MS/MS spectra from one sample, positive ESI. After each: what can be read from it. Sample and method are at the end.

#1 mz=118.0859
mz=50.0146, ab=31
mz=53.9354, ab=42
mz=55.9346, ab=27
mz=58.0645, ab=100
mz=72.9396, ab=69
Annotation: Composition C5H12NO2+; not identified further. Some main peaks are unassigned, so the spectrum may be mixed. It comes off at 0.1 min.

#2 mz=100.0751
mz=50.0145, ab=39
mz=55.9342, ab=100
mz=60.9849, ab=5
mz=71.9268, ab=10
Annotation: Composition C5H10NO+; not identified further. Some main peaks are unassigned, so the spectrum may be mixed. It comes off at 0.7 min.

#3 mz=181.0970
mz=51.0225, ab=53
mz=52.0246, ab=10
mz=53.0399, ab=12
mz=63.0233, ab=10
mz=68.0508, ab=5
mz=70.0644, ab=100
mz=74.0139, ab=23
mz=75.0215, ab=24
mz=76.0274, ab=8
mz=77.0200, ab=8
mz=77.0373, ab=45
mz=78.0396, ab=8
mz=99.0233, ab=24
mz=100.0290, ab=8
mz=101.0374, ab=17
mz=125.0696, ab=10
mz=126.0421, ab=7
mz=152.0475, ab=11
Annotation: Tentative composition C9H13N2O2+. A better scan would help confirm this. (p = 0.87). It comes off at 1.0 min.
Fragment ions: m/z 125.0696 C6H9N2O+; m/z 101.0374 C8H5+; m/z 77.0373 C6H5+; m/z 70.0644 C4H8N+; m/z 68.0508 C4H6N+; m/z 63.0233 C5H3+; m/z 53.0399 C4H5+; m/z 51.0225 C4H3+

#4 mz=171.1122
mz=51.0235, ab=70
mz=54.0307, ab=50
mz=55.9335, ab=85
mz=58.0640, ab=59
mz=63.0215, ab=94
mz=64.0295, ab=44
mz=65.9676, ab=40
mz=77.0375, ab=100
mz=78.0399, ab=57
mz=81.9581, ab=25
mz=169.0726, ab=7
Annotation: Ion C8H15N2O2+, likely [M+H]+ of C8H14N2O2; structure open. A better scan would help confirm this. (p = 0.75). It comes off at 0.8 min.
Fragment ions: m/z 77.0375 C6H5+; m/z 63.0215 C5H3+; m/z 58.0640 C3H8N+; m/z 51.0235 C4H3+

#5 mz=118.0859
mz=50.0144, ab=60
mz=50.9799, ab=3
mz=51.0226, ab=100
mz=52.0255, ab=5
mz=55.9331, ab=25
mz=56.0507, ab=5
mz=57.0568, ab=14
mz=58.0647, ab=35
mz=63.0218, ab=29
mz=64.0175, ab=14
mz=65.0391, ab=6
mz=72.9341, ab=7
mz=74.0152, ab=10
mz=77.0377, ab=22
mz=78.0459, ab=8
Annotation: Tentative composition C5H12NO2+. (p = 0.67). It comes off at 0.8 min.
Fragment ions: m/z 65.0391 C5H5+; m/z 58.0647 C3H8N+; m/z 56.0507 C3H6N+; m/z 51.0226 C4H3+

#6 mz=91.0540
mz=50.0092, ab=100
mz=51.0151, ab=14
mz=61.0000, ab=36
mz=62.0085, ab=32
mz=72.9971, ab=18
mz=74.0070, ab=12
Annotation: Tentative composition C7H7+. A better scan would help confirm this. Some main peaks are unassigned, so the spectrum may be mixed. It comes off at 1.1 min.

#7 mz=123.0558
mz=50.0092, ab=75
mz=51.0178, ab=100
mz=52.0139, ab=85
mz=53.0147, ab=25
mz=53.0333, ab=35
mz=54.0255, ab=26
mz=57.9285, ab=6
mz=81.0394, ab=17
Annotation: Composition C6H7N2O+; not identified further. A better scan would help confirm this. Some main peaks are unassigned, so the spectrum may be mixed. It comes off at 0.5 min.

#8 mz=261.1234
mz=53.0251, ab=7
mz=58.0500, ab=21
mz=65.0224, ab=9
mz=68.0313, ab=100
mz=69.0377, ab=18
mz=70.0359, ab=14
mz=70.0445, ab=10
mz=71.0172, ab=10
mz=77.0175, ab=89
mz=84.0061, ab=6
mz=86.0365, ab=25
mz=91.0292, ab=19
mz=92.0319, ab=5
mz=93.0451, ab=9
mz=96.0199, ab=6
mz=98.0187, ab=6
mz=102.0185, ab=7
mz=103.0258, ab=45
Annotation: Composition C14H17N2O3+; not identified further. A better scan would help confirm this. Some main peaks are unassigned, so the spectrum may be mixed. It comes off at 1.0 min.

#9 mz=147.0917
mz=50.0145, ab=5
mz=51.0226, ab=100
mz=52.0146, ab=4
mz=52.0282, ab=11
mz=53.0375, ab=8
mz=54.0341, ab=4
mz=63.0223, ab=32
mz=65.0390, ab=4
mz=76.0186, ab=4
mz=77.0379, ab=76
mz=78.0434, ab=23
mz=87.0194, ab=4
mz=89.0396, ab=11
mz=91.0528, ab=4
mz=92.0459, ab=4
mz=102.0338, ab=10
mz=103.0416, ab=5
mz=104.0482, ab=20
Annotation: Likely Dimethylbenzimidazole, Cc1cc2nc[nH]c2cc1C (C9H10N2, [M+H]+). (p = 0.72). It comes off at 0.9 min.
Chance of each structure for C9H10N2 [M+H]+: 0.72 Dimethylbenzimidazole, Cc1cc2nc[nH]c2cc1C; 0.28 something else
Fragment ions: m/z 104.0482 C7H6N+; m/z 102.0338 C7H4N+; m/z 91.0528 C7H7+; m/z 89.0396 C7H5+; m/z 77.0379 C6H5+ phenyl; m/z 65.0390 C5H5+; m/z 63.0223 C5H3+; m/z 53.0375 C4H5+; m/z 51.0226 C4H3+

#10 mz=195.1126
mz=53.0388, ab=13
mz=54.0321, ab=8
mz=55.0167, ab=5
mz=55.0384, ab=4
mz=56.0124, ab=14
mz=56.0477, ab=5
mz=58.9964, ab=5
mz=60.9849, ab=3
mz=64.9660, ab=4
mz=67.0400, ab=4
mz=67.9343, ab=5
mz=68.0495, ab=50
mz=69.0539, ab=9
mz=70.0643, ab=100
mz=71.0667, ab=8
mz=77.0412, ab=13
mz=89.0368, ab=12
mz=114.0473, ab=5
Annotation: [M+H]+ of C10H14N2O2; probably O=C1C2CCCN2C(=O)C2CCCN12 or a near isomer. (p = 0.71). It comes off at 0.8 min.
Chance of each structure for C10H14N2O2 [M+H]+: 0.71 O=C1C2CCCN2C(=O)C2CCCN12; 0.05 C=CCC1NC(=O)C2CCCN2C1=O; 0.24 something else
Fragment ions: m/z 89.0368 C7H5+; m/z 70.0643 C4H8N+; m/z 68.0495 C4H6N+; m/z 56.0477 C3H6N+; m/z 56.0124 C2H2NO+; m/z 55.0167 C3H3O+; m/z 54.0321 C3H4N+; m/z 53.0388 C4H5+

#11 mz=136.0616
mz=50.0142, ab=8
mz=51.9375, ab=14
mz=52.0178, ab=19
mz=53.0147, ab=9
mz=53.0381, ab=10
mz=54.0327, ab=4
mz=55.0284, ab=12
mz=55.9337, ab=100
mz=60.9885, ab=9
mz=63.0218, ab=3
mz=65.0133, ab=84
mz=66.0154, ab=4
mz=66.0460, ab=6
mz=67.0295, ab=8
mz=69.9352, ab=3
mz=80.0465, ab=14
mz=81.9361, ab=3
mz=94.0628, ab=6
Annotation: Tentative composition C5H6N5+. Some main peaks are unassigned, so the spectrum may be mixed. It comes off at 0.8 min.

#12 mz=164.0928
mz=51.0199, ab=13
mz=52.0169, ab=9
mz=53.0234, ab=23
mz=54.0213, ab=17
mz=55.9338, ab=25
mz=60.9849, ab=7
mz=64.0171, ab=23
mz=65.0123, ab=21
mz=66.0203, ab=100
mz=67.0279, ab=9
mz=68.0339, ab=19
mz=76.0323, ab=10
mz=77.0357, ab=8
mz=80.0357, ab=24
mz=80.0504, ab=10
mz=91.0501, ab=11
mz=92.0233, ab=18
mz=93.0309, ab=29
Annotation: Ion C7H10N5+, likely [M+H]+ of C7H9N5; structure open. (p = 0.86). It comes off at 0.7 min.
Chance of each structure for C7H9N5 [M+H]+: 0.10 6-dimethylaminopurine, CN(C)c1ncnc2nc[nH]c12; 0.90 something else
Fragment ions: m/z 92.0233 C4H2N3+; m/z 80.0504 C5H6N+; m/z 67.0279 C3H3N2+; m/z 65.0123 C3HN2+; m/z 64.0171 C4H2N+; m/z 52.0169 C3H2N+

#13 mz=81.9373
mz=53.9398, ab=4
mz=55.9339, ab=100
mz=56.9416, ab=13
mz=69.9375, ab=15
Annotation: Reads as inorganic or metal-containing ion. (p = 0.80). It comes off at 0.1 min.

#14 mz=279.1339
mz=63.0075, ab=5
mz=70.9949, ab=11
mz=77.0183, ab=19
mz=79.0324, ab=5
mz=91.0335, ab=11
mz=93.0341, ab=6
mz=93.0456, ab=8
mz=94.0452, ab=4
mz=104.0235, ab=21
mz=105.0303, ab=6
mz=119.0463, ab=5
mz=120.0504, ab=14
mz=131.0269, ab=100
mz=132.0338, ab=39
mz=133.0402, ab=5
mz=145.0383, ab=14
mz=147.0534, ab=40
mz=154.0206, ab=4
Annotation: Composition C14H19N2O4+; not identified further. A better scan would help confirm this. Some main peaks are unassigned, so the spectrum may be mixed. It comes off at 0.9 min.

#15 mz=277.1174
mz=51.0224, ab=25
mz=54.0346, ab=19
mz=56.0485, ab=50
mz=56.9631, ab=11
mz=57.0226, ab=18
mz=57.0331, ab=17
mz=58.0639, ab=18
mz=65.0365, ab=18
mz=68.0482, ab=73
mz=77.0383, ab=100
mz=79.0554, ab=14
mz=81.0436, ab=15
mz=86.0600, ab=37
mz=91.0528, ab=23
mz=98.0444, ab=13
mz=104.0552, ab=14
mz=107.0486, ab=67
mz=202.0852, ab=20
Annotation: [M+H]+ of C14H16N2O4; a weak lead is cyclo(3-Hydroxy-Pro-Tyr), O=C1NC(Cc2ccc(O)cc2)C(=O)N2CC(O)CC12 or something close to it. Class: Carboxylic acids and derivatives. (p = 0.59). It comes off at 0.8 min.
Chance of each structure for C14H16N2O4 [M+H]+: 0.59 cyclo(3-Hydroxy-Pro-Tyr), O=C1NC(Cc2ccc(O)cc2)C(=O)N2CC(O)CC12; 0.41 something else
Fragment ions: m/z 202.0852 C12H12NO2+; m/z 107.0486 C7H7O+; m/z 91.0528 C7H7+; m/z 86.0600 C4H8NO+; m/z 81.0436 C4H5N2+; m/z 79.0554 C6H7+; m/z 77.0383 C6H5+; m/z 68.0482 C4H6N+; m/z 58.0639 C3H8N+; m/z 57.0331 C3H5O+; m/z 56.0485 C3H6N+; m/z 54.0346 C3H4N+; m/z 51.0224 C4H3+

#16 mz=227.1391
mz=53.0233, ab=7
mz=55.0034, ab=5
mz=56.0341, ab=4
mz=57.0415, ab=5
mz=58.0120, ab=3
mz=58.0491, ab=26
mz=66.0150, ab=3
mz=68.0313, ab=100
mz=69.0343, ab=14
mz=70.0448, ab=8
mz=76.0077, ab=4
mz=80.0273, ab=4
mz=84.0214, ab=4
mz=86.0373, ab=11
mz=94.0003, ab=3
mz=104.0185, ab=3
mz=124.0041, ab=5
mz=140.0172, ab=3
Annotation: Tentative composition C11H19N2O3+. A better scan would help confirm this. Some main peaks are unassigned, so the spectrum may be mixed. It comes off at 1.0 min.

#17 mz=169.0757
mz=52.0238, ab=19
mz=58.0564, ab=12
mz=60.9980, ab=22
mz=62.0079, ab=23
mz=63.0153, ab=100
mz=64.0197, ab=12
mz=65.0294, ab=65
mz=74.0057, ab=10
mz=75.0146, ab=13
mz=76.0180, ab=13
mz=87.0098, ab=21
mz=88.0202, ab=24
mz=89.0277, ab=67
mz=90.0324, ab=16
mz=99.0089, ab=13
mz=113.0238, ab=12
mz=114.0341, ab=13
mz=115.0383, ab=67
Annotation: Composition C11H9N2+; not identified further. A better scan would help confirm this. Some main peaks are unassigned, so the spectrum may be mixed. It comes off at 1.1 min.

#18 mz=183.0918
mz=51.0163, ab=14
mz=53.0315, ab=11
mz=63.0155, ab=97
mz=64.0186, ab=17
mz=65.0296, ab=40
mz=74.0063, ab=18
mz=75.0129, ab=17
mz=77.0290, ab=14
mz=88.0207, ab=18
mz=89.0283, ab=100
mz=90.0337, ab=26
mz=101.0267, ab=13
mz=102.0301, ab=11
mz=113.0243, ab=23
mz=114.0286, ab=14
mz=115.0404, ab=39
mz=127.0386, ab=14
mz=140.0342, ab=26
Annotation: Tentative composition C12H11N2+. A better scan would help confirm this. Some main peaks are unassigned, so the spectrum may be mixed. It comes off at 1.1 min.

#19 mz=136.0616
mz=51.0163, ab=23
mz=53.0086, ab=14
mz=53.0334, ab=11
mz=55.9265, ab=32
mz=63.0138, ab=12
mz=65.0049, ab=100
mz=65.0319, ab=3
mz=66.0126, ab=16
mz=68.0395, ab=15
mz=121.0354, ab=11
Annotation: Tentative composition C5H6N5+. A better scan would help confirm this. Some main peaks are unassigned, so the spectrum may be mixed. It comes off at 1.1 min.

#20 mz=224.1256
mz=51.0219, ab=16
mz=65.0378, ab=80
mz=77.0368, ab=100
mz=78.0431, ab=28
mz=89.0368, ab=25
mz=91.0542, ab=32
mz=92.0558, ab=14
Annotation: Tentative composition C12H18NO3+. A better scan would help confirm this. (p = 0.85). It comes off at 0.1 min.
Fragment ions: m/z 91.0542 C7H7+; m/z 89.0368 C7H5+; m/z 77.0368 C6H5+; m/z 65.0378 C5H5+; m/z 51.0219 C4H3+

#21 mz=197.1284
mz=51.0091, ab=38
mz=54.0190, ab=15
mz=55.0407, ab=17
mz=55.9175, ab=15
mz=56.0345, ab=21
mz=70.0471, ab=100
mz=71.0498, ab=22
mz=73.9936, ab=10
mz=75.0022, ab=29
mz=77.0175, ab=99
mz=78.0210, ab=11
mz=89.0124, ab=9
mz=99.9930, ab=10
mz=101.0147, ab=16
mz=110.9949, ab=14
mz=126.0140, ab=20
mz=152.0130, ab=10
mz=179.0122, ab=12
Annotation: Tentative composition C10H17N2O2+. A better scan would help confirm this. Some main peaks are unassigned, so the spectrum may be mixed. It comes off at 1.0 min.

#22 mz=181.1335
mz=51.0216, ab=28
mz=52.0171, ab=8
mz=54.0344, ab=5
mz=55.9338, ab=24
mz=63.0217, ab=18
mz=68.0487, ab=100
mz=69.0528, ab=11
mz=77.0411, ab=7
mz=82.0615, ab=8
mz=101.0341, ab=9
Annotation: Ion C10H17N2O+, likely [M+H]+ of C10H16N2O; structure open. (p = 0.72). It comes off at 1.0 min.
Fragment ions: m/z 68.0487 C4H6N+; m/z 63.0217 C5H3+; m/z 54.0344 C3H4N+; m/z 52.0171 C3H2N+; m/z 51.0216 C4H3+

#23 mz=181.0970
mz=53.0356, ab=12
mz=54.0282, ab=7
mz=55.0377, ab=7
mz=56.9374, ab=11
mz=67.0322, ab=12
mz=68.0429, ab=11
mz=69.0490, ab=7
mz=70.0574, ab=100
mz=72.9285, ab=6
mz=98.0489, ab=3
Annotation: Tentative composition C9H13N2O2+. A better scan would help confirm this. Some main peaks are unassigned, so the spectrum may be mixed. It comes off at 0.6 min.

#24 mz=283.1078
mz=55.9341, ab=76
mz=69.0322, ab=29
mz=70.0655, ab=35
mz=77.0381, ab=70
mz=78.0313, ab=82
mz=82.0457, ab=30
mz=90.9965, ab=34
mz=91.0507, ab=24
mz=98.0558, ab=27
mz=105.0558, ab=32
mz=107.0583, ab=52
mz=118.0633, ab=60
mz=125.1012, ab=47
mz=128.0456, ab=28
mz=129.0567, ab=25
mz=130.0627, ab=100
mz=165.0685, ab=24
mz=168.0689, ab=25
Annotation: Ion C16H15N2O3+, likely [M+H]+ of C16H14N2O3; structure open. A better scan would help confirm this. (p = 0.80). It comes off at 0.8 min.
Fragment ions: m/z 165.0685 C13H9+; m/z 118.0633 C8H8N+; m/z 105.0558 C4H9O3+; m/z 91.0507 C2H7N2O2+; m/z 77.0381 C6H5+; m/z 70.0655 C4H8N+; m/z 69.0322 C4H5O+

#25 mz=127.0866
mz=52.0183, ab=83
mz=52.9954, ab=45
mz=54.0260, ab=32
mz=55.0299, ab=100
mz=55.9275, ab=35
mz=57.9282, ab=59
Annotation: Tentative composition C6H11N2O+. (p = 0.68). It comes off at 0.5 min.
Fragment ions: m/z 55.0299 C2H3N2+; m/z 52.0183 C3H2N+

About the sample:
Organism: Antarctic bacteria
Mass spectrometer: Agilent QTOF
Title: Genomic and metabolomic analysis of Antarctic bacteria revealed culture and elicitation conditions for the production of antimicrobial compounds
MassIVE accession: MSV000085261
